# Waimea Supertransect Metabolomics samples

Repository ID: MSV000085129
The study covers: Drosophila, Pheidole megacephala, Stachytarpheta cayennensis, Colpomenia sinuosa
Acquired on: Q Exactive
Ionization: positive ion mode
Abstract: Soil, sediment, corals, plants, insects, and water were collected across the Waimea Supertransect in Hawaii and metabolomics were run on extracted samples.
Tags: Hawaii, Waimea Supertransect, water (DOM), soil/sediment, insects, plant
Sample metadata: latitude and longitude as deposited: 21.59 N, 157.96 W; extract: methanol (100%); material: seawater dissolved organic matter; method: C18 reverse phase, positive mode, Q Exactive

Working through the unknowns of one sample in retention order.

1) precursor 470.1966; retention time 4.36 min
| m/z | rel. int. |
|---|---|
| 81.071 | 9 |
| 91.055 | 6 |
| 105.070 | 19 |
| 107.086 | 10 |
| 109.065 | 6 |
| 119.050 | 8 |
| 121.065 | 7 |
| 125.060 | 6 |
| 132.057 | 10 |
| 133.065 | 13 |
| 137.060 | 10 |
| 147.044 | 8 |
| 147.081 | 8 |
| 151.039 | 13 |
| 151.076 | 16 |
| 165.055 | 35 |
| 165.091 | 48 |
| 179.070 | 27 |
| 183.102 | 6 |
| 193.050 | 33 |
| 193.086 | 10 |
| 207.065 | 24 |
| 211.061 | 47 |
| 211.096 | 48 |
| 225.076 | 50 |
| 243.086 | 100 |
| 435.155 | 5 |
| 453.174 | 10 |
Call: By mass alone: 121.065 C8H9O+, 107.086 C8H11+, 105.070 C8H9+, 91.055 C7H7+, 81.071 C6H9+. Formula candidates: C21H32N3O7S+ (97% of fragment height). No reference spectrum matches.

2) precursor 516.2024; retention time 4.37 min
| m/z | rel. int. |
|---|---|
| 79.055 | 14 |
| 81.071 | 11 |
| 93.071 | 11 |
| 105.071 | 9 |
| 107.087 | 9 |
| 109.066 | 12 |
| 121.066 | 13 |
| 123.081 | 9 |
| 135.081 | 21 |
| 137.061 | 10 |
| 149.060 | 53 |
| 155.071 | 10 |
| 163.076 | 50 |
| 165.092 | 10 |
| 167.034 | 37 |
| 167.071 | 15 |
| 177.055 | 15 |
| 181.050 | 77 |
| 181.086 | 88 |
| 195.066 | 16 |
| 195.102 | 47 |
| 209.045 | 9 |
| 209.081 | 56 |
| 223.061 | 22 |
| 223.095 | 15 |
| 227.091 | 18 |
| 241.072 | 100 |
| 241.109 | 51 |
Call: Formula candidates: C30H30NO7+ (93% of fragment height). The first would be C30H29NO7 as [M+H]+. Assuming C30H30NO7+: fragment formulas: 241.109 C12H17O5+, 241.072 C11H13O6+, 223.061 C11H11O5+, 209.081 C11H13O4+, 209.045 C10H9O5+, 195.102 C11H15O3+, 195.066 C10H11O4+, 181.086 C10H13O3+, 181.050 C9H9O4+, 177.055 C10H9O3+, 167.071 C9H11O3+, 167.034 C8H7O4+, 165.092 C10H13O2+, 163.076 C10H11O2+, 155.071 C8H11O3+, 149.060 C9H9O2+, 137.061 C8H9O2+, 135.081 C9H11O+, 123.081 C8H11O+, 121.066 C8H9O+, 109.066 C7H9O+, 107.087 C8H11+, 105.071 C8H9+, 93.071 C7H9+, 81.071 C6H9+, 79.055 C6H7+. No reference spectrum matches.

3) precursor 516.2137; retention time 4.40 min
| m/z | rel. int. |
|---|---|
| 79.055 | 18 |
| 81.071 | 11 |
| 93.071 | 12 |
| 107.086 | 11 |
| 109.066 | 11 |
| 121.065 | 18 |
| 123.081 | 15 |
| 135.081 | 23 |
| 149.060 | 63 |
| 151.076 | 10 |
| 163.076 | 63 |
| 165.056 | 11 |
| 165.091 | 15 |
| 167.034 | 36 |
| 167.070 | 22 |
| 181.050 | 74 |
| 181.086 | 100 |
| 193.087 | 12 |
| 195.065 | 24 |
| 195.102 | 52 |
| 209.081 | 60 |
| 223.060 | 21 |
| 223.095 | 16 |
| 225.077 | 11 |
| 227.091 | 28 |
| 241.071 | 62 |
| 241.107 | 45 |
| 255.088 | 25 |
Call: By mass alone: 109.066 C7H9O+, 107.086 C8H11+, 93.071 C7H9+, 81.071 C6H9+, 79.055 C6H7+. Formula candidates: C29H30N3O6+ (100% of fragment height). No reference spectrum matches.
